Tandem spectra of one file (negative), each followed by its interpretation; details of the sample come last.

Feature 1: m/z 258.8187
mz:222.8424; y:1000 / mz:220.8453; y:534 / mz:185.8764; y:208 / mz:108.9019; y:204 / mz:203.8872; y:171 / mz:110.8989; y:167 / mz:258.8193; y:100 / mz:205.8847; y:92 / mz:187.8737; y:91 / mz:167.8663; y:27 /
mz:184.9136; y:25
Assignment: Reads as inorganic or metal-containing ion. Confidence 0.80. Retention 423 s. Energy setting: 57.

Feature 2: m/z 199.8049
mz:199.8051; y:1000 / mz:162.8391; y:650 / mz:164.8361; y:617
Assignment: Reads as inorganic or metal-containing ion. This scan alone may not settle the call. Confidence 0.78. Retention 423 s. Energy setting: 57.

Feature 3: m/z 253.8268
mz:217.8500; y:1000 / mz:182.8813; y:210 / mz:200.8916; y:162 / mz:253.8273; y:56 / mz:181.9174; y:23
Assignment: Reads as inorganic or metal-containing ion. Confidence 0.80. Retention 423 s. Energy setting: 57.

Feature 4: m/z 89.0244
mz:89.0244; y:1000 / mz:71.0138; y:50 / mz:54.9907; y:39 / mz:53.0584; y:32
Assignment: Ion C3H5O3-, likely [M-H]- of C3H6O3; structure open. Retention 423 s. Energy setting: 57.

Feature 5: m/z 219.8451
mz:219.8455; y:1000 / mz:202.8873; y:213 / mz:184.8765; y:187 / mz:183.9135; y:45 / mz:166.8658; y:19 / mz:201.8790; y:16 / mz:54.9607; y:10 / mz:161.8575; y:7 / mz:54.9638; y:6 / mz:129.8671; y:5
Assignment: Reads as inorganic or metal-containing ion. Confidence 0.80. Retention 424 s. Energy setting: 57.

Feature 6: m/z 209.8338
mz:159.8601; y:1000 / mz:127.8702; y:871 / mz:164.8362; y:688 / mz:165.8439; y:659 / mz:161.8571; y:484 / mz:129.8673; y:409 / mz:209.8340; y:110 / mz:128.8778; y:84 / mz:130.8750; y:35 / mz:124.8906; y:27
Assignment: Reads as inorganic or metal-containing ion. Confidence 0.80. Retention 425 s. Energy setting: 57.

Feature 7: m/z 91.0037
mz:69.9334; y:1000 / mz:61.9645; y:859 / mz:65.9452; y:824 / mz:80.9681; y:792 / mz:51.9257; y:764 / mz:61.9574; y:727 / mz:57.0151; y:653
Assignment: Best ion formula, uncertain: C2H3O4-. Some main peaks are unassigned, so the spectrum may be mixed. Retention 426 s. Energy setting: 57.

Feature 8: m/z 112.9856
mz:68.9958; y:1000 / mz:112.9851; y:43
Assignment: Ion C2F3O2-, likely [M-H]- of C2HF3O2; structure open. Class: Carboxylic acids and derivatives. This scan alone may not settle the call. Confidence 0.91. Retention 426 s. Energy setting: 57.
Ranked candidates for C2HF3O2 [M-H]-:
  Trifluoroacetic acid, O=C(O)C(F)(F)F (0.49)
  2,2-difluoro-2-hydroxyacetyl fluoride, O=C(F)C(O)(F)F (0.09)
  difluoromethyl carbonofluoridate, O=C(F)OC(F)F (0.03)
  none of these (0.39)
Peak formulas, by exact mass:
  68.9958 CF3- loss of CO2
  112.9851 precursor

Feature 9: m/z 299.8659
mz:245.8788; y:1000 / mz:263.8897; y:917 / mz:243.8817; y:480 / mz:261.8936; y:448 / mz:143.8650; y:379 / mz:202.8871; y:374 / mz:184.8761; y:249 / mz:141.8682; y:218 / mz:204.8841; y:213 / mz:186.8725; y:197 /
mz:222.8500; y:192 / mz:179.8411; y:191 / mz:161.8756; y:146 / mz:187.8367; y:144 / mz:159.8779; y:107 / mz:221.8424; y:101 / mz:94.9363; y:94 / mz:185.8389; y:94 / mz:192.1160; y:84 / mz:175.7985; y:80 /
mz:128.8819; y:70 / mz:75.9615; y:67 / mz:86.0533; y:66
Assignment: Reads as inorganic or metal-containing ion. Confidence 0.80. Retention 427 s. Energy setting: 57.

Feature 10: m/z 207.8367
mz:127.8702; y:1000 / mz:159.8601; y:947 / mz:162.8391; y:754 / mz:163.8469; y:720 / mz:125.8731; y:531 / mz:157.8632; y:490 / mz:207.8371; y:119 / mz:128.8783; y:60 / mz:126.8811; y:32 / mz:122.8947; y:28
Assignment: Reads as inorganic or metal-containing ion. Confidence 0.80. Retention 428 s. Energy setting: 57.

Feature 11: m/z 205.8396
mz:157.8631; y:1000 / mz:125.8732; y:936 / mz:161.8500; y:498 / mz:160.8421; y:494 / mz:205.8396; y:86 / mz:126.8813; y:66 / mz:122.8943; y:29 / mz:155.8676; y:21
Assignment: Reads as inorganic or metal-containing ion. Confidence 0.80. Retention 428 s. Energy setting: 57.

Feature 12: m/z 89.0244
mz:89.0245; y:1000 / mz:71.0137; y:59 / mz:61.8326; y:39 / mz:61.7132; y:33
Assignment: The ion is C3H5O3-. This scan alone may not settle the call. Retention 428 s. Energy setting: 57.

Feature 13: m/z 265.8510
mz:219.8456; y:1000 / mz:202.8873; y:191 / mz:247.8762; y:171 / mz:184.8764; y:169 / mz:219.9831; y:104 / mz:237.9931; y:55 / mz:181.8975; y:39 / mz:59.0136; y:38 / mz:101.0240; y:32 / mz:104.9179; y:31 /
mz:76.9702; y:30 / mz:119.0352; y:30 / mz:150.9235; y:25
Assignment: Reads as inorganic or metal-containing ion. Confidence 0.80. Retention 430 s. Energy setting: 57.

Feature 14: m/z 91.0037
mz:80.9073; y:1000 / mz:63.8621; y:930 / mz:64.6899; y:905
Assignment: Best ion formula, uncertain: C2H3O4-. This scan alone may not settle the call. Some main peaks are unassigned, so the spectrum may be mixed. Retention 430 s. Energy setting: 57.

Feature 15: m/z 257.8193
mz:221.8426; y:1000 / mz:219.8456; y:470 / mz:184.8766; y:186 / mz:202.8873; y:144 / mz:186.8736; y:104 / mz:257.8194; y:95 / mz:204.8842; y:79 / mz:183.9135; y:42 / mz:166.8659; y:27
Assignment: Reads as inorganic or metal-containing ion. Confidence 0.80. Retention 431 s. Energy setting: 57.

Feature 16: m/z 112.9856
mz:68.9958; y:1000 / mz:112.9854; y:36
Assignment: Ion C2F3O2-, likely [M-H]- of C2HF3O2; structure open. This scan alone may not settle the call. Confidence 0.91. Retention 431 s. Energy setting: 57.
Ranked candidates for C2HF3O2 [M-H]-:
  Trifluoroacetic acid, O=C(O)C(F)(F)F (0.49)
  2,2-difluoro-2-hydroxyacetyl fluoride, O=C(F)C(O)(F)F (0.09)
  difluoromethyl carbonofluoridate, O=C(F)OC(F)F (0.03)
  none of these (0.39)
Peak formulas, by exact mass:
  68.9958 CF3- loss of CO2
  112.9854 precursor

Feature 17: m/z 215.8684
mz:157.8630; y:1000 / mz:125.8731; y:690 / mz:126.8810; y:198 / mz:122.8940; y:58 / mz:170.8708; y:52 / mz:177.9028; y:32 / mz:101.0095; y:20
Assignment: Reads as inorganic or metal-containing ion. Confidence 0.80. Retention 431 s. Energy setting: 57.

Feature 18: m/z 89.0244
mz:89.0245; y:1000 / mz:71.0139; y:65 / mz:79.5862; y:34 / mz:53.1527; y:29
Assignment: Ion C3H5O3-, likely [M-H]- of C3H6O3; structure open. This scan alone may not settle the call. Confidence 0.85. Retention 433 s. Energy setting: 57.
Ranked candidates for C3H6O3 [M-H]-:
  Dihydroxyacetone, O=C(CO)CO (0.14)
  Lactic acid, CC(O)C(=O)O (0.12)
  none of these (0.74)
Peak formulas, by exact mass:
  71.0139 C3H3O2- loss of H2O
  89.0245 precursor

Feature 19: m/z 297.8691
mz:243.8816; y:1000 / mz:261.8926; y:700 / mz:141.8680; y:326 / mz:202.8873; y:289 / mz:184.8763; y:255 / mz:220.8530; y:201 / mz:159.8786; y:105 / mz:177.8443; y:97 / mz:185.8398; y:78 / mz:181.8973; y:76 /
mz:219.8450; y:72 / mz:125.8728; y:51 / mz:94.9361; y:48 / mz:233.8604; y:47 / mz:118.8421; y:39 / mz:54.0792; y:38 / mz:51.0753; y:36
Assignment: Reads as inorganic or metal-containing ion. Confidence 0.80. Retention 433 s. Energy setting: 57.

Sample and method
Source: Homo sapiens
Mass spectrometer: Thermo Q Exactive HF hybrid Orbitrap
Sample: time: 4 days; strain: A549; treatment: mock infection (DMEM only); material: A549 cells; genotype: Human
Data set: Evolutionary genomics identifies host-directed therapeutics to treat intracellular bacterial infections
